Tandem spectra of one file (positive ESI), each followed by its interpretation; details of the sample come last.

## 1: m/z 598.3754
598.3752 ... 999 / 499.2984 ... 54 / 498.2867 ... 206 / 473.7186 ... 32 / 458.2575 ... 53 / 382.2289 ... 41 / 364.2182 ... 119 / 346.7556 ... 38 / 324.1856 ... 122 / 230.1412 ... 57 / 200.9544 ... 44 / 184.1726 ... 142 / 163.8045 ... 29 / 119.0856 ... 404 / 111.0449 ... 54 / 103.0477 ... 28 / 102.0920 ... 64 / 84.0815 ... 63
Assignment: Small ions: 119.0856 C9H11+, 84.0815 C5H10N+. Commonly read as 84.0815 (lysine or pipecolate immonium), though other structures fit. Eluted at 5.0 min.

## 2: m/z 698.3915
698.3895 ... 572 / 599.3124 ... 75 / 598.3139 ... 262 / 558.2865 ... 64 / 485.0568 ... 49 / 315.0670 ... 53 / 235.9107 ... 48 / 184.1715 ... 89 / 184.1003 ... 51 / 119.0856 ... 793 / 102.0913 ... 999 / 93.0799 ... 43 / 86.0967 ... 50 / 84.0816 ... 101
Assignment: Small ions: 119.0856 C9H11+, 84.0816 C5H10N+. Eluted at 5.0 min.

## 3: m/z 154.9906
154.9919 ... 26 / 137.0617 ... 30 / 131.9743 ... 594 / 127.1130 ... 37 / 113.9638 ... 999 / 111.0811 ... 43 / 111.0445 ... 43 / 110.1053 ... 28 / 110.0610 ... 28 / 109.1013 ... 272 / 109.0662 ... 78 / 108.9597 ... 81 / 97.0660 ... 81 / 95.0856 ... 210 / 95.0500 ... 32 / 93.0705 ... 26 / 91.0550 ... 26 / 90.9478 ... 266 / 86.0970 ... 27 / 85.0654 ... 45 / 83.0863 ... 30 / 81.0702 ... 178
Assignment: Reads as iron adduct ion (FeC4H7N2O+). Eluted at 5.1 min.

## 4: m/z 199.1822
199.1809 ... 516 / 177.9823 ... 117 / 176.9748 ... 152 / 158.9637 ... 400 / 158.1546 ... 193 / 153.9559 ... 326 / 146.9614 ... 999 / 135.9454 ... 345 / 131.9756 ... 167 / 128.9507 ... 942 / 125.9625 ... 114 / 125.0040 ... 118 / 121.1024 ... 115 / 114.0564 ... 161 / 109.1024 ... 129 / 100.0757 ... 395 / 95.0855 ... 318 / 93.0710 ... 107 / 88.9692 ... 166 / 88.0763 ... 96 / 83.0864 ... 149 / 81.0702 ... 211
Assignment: Ion formula probably C11H23N2O+. This spectrum alone may not be enough to confirm it. Some main peaks are unassigned, so the spectrum may be mixed. Eluted at 5.1 min.

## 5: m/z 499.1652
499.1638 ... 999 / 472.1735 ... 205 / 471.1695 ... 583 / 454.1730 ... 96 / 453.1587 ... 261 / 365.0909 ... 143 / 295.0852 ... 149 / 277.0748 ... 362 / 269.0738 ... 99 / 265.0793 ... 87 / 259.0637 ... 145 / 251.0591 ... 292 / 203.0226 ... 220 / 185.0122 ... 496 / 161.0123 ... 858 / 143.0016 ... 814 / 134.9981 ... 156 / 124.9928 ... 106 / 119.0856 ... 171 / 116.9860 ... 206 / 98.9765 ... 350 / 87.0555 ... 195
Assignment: Precursor loses CO to 471.1695, CH2O2 to 453.1587. Small ions: 119.0856 C9H11+, 87.0555 C3H7N2O+. Tentative formulas, best first: C23H33O8P2+ (91% of fragment height). Eluted at 5.2 min.

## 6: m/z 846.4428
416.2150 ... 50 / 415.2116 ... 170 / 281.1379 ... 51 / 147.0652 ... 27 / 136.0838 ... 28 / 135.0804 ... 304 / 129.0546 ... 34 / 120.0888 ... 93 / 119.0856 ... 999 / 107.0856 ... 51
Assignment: Small ions: 119.0856 C9H11+, 107.0856 C8H11+. Eluted at 5.2 min.

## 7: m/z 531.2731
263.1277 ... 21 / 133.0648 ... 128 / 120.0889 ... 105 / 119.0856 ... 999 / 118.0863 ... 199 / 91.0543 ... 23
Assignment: Small ions: 119.0856 C9H11+, 118.0863 C5H12NO2+. Eluted at 5.2 min.

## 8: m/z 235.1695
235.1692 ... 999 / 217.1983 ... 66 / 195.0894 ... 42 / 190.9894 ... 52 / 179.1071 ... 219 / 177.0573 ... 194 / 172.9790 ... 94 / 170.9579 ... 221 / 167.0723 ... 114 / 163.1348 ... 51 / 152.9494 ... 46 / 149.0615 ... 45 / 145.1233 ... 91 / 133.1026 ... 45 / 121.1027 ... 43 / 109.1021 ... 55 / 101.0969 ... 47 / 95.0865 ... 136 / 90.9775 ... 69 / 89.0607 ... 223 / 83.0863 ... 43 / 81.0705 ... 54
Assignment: Precursor loses C4H8 to 179.1071. Ion formula C15H23O2+; adduct and structure open. Eluted at 5.4 min.

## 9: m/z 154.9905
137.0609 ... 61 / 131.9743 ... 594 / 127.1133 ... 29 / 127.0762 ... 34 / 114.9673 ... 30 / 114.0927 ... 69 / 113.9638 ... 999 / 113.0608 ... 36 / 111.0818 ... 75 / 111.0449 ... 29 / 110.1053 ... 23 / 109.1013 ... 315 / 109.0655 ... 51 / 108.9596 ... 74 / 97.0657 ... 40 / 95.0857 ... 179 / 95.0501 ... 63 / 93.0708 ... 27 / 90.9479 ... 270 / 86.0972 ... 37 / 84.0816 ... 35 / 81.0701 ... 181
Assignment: Reads as iron adduct ion (FeC4H7N2O+). Eluted at 5.5 min.

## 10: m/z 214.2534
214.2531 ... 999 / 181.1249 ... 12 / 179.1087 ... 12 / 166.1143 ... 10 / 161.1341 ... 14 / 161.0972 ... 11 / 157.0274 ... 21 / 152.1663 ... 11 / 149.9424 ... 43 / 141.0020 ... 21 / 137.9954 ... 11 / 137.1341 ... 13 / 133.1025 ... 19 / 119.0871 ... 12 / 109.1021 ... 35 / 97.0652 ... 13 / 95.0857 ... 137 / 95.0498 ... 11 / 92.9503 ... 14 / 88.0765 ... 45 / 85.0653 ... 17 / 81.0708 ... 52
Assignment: Ion formula C14H32N+; adduct and structure open. Eluted at 5.5 min.

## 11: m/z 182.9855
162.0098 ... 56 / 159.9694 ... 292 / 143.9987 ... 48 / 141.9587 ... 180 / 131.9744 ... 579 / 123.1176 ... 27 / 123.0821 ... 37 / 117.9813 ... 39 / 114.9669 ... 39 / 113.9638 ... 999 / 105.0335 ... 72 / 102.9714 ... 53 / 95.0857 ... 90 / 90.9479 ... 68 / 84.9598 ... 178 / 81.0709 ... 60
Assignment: Likely inorganic or metal-containing ion. Eluted at 5.5 min.

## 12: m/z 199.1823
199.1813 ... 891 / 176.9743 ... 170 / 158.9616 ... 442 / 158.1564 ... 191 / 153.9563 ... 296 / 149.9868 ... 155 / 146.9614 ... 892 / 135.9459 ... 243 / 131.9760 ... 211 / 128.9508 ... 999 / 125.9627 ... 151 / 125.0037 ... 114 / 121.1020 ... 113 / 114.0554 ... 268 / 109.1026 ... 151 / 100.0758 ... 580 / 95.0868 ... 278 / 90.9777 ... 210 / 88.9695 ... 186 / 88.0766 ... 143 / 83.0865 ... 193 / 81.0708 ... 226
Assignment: Ion formula probably C11H23N2O+. This spectrum alone may not be enough to confirm it. Some main peaks are unassigned, so the spectrum may be mixed. Eluted at 5.5 min.

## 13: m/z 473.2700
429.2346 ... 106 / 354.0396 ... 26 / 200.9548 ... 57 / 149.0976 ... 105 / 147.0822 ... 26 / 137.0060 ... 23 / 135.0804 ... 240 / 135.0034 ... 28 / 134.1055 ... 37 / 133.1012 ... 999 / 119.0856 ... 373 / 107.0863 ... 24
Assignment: Small ions: 133.1012 C10H13+, 119.0856 C9H11+. Eluted at 5.5 min.

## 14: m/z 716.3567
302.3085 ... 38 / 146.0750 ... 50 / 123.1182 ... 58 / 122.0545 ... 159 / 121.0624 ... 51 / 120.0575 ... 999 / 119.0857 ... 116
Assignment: Small ions: 123.1182 C9H15+, 119.0857 C9H11+. Eluted at 5.5 min.

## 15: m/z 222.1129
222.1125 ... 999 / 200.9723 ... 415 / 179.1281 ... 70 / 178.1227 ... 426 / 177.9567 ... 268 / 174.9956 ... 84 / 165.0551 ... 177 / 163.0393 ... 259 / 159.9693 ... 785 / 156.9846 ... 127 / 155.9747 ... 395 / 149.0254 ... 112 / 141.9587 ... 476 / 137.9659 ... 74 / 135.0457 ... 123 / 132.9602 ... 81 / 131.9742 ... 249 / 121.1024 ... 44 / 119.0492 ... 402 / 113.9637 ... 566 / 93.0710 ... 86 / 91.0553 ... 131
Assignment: Precursor loses CO2 to 178.1227, C3H9N to 163.0393, C5H7NO3 to 93.0710. Small ions: 121.1024 C9H13+, 93.0710 C7H9+, 91.0553 C7H7+. Commonly read as 91.0553 (benzyl or tropylium), though other structures fit. Eluted at 5.6 min.

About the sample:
Acquired on: Q Exactive
Preparation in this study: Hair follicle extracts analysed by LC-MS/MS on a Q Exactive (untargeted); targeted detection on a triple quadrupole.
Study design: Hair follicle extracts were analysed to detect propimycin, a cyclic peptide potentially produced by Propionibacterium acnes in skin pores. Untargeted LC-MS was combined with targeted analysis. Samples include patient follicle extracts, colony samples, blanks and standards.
Sample metadata: run type: standard
Title: hair follicles propimycin detection
Keywords: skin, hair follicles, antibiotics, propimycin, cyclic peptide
